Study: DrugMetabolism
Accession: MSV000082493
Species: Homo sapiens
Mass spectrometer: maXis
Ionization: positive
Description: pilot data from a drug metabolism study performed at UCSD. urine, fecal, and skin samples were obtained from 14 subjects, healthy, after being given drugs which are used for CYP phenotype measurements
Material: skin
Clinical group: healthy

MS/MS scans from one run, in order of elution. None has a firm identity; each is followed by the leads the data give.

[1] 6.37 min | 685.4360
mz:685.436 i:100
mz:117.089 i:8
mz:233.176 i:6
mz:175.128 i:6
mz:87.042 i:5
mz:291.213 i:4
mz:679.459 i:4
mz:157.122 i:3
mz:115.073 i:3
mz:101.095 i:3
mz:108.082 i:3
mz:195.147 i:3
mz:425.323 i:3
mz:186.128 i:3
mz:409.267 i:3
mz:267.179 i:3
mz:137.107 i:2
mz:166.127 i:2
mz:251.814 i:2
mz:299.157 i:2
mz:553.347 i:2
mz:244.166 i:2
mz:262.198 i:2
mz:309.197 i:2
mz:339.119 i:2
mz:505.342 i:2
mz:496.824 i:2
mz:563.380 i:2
Ion formula C42H63NaO4P+; adduct and structure open. Another ion of the same compound would help confirm this.

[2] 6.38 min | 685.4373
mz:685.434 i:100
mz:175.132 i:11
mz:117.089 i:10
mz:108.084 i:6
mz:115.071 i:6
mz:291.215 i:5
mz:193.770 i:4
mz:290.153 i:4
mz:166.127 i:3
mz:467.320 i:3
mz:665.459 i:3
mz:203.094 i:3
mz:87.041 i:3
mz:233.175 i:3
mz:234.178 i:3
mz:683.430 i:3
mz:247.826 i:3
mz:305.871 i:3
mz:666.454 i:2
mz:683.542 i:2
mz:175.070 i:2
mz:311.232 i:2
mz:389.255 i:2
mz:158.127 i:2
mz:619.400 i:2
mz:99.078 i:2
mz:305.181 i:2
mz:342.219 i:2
Ion formula C42H63NaO4P+; adduct and structure open. Another ion of the same compound would help confirm this.

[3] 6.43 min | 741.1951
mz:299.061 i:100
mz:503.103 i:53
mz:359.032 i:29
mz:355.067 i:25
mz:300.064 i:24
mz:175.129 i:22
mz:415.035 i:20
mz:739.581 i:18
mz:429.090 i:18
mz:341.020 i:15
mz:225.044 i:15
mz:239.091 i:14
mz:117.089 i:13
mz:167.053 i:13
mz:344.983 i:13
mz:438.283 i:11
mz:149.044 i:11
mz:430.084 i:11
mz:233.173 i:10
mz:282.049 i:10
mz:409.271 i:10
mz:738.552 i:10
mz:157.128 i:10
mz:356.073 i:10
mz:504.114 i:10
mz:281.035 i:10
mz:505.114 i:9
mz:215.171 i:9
Likely siloxane background ion. This scan alone may not settle the call.

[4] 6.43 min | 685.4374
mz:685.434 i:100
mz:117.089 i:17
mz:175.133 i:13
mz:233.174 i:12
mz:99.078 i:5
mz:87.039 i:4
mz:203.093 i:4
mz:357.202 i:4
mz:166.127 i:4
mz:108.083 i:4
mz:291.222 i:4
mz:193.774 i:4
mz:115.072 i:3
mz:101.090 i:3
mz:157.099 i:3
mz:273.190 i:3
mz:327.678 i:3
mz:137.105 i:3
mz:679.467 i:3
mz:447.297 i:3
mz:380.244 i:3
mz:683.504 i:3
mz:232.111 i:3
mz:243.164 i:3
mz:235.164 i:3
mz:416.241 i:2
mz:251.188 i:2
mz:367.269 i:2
Ion formula C42H63NaO4P+; adduct and structure open. Another ion of the same compound would help confirm this.

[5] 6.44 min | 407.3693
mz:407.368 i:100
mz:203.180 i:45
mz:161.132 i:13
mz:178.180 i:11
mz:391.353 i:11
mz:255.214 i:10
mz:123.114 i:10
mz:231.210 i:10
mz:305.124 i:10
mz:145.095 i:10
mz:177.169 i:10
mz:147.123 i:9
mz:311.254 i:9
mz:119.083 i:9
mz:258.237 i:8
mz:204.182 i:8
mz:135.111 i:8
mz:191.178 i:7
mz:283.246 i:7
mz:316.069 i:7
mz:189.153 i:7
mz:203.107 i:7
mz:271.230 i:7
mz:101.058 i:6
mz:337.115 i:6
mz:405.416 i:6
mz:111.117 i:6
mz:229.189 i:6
Ion formula C30H47+; adduct and structure open. This scan alone may not settle the call.

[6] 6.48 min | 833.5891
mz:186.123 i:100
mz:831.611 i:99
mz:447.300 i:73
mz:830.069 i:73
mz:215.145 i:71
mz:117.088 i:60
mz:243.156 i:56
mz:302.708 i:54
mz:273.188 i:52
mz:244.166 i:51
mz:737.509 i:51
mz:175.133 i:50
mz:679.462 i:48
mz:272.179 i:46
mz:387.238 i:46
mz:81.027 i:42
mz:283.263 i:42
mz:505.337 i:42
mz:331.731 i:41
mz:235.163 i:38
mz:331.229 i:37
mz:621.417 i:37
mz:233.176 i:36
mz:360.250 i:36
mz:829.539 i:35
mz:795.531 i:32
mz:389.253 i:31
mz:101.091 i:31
Best ion formula, uncertain: C48H83NO8P+. What was isolated is the M+1 isotope of that ion.

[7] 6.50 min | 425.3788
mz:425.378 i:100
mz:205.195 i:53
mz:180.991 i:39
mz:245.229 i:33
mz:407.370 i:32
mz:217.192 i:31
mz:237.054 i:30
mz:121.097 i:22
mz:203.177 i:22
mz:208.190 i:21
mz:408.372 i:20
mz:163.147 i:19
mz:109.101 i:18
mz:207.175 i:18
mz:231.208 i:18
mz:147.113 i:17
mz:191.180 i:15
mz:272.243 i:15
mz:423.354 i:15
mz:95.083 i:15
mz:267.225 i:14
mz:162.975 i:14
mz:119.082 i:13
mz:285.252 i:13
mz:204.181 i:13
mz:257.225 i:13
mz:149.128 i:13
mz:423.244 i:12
Ion formula C30H49O+; adduct and structure open.

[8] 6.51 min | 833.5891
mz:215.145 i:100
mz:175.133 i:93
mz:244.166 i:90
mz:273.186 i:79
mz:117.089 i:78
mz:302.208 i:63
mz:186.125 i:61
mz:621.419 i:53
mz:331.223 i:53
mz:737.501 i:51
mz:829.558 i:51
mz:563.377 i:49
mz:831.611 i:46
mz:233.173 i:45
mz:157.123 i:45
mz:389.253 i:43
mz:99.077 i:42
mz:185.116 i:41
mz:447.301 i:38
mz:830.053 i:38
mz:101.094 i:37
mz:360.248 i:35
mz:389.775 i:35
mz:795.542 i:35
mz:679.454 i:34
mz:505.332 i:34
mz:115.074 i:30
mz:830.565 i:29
A weak lead: PC 40:7, C48H82NO8P, [M+H]+. What was isolated is the M+1 isotope of that ion.

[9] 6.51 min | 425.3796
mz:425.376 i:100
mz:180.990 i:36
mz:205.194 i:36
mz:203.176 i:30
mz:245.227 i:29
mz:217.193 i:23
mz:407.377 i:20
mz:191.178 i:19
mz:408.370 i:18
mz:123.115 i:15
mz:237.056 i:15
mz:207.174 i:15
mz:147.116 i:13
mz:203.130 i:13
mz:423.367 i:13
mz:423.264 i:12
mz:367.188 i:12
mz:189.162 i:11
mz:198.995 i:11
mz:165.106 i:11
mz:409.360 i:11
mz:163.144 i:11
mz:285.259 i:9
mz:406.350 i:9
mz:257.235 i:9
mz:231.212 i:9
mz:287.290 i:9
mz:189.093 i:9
Ion formula C30H49O+; adduct and structure open. This scan alone may not settle the call.

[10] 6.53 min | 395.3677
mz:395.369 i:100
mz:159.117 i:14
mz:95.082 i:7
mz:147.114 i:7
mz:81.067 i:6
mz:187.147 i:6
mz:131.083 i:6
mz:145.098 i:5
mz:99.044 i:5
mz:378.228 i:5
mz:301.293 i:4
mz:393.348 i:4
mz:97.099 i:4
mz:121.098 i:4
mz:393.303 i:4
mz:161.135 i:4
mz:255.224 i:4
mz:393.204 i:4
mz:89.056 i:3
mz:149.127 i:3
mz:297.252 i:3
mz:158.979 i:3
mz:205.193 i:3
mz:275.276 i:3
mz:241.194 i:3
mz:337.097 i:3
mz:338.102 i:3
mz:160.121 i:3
Best ion formula, uncertain: C29H47+.

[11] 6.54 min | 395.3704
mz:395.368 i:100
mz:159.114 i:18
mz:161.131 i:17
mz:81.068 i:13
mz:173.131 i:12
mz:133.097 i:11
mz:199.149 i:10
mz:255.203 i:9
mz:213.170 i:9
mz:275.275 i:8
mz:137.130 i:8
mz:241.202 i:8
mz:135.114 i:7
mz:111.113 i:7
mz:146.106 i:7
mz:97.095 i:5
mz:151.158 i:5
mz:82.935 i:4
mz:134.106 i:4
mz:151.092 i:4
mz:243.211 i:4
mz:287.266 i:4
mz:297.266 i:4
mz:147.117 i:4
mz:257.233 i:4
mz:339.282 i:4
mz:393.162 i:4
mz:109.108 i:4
Best ion formula, uncertain: C29H47+. This scan alone may not settle the call.

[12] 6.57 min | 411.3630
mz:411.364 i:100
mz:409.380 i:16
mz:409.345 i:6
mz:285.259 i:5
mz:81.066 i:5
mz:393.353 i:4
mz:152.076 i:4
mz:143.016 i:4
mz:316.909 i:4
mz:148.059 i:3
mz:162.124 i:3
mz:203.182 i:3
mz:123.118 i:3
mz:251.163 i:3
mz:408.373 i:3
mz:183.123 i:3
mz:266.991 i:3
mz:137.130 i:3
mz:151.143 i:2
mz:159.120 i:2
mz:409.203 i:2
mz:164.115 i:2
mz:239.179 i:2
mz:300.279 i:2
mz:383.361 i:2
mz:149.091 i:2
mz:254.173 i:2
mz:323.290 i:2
Best ion formula, uncertain: C29H47O+. This scan alone may not settle the call.

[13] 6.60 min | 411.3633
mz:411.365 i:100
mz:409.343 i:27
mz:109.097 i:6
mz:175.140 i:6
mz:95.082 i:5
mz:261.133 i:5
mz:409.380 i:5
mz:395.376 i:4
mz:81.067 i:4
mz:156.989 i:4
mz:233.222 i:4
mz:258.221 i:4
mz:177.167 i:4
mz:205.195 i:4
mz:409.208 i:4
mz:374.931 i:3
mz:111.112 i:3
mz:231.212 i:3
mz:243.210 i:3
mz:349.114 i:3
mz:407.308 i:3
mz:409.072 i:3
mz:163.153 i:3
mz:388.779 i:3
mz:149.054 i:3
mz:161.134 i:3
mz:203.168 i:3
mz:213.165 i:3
Best ion formula, uncertain: C29H47O+. This scan alone may not settle the call.

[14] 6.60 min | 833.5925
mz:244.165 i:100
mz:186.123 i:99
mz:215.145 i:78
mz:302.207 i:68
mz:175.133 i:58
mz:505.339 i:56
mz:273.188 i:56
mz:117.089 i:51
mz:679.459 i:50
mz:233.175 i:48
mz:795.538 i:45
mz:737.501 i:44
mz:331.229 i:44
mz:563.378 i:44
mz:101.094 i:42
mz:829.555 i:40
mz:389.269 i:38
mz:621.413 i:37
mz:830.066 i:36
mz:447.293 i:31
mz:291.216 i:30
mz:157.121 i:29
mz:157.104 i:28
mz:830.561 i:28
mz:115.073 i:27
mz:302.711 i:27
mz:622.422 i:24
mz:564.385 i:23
Best ion formula, uncertain: C48H83NO8P+. What was isolated is the M+1 isotope of that ion.

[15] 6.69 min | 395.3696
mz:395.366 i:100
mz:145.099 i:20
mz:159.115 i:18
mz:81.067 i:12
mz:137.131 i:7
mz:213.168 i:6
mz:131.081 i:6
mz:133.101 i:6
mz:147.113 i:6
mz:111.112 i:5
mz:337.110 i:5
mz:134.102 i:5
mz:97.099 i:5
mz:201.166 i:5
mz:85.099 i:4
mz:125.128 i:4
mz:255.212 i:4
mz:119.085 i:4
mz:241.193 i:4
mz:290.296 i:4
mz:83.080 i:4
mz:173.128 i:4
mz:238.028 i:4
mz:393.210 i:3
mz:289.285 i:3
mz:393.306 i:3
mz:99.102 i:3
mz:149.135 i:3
Best ion formula, uncertain: C29H47+. This scan alone may not settle the call.

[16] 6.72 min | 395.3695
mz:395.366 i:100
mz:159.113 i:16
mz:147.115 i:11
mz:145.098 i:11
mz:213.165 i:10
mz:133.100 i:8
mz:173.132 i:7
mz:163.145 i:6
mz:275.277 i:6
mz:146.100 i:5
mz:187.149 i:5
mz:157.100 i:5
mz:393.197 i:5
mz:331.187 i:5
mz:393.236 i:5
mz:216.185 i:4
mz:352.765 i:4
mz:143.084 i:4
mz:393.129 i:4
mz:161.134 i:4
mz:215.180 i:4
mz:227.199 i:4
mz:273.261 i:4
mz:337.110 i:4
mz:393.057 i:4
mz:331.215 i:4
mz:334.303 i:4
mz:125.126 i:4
Best ion formula, uncertain: C29H47+. This scan alone may not settle the call.

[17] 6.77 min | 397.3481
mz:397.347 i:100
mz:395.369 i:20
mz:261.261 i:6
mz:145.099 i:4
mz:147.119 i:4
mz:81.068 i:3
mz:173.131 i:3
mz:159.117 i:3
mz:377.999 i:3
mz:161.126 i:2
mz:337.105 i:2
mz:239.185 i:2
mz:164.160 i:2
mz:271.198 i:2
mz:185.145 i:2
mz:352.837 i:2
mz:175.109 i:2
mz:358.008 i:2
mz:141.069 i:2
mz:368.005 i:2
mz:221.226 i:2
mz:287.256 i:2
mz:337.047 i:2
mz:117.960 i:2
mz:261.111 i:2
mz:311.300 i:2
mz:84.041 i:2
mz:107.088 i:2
Best ion formula, uncertain: C28H45O+. This scan alone may not settle the call.

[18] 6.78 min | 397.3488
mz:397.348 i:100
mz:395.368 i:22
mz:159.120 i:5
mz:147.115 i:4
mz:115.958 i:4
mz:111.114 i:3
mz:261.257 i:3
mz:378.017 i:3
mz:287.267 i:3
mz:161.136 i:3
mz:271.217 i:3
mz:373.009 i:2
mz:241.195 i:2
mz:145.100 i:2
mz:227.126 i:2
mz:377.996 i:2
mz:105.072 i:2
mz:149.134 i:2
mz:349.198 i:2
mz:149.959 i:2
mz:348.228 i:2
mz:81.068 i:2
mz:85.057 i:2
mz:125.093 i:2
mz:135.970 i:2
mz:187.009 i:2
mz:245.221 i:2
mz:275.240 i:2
Ion formula C28H45O+; adduct and structure open. This scan alone may not settle the call.

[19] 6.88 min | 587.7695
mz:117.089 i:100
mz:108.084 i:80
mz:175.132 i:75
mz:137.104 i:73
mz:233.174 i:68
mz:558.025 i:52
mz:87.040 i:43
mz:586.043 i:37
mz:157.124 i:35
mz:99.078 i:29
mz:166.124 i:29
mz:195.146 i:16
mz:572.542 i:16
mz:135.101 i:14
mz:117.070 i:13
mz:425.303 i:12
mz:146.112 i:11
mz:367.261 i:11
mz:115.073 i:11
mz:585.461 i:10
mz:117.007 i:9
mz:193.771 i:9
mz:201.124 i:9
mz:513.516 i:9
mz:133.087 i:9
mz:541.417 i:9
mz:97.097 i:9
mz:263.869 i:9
Low-mass fragments fit 135.101 C6H15O3+, 117.070 C9H9+.
